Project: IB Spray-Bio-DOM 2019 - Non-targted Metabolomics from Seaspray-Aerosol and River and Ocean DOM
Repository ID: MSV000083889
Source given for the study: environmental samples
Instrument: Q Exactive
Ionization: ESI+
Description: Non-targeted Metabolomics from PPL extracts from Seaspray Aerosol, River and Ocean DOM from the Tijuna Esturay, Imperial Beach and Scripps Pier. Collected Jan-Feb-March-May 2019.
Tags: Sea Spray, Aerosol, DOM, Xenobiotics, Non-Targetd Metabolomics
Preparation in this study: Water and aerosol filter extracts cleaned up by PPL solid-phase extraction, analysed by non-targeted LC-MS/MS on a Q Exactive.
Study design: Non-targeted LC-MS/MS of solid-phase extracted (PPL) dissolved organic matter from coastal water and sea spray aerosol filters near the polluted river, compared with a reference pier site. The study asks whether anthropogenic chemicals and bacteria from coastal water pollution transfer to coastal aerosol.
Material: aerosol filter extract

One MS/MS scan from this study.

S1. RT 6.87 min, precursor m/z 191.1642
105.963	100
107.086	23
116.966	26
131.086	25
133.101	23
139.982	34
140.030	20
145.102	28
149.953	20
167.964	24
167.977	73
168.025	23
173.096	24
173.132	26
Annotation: Ion formula probably C10H23O3+. This scan alone may not settle the call. Some main peaks are unassigned, so the spectrum may be mixed.
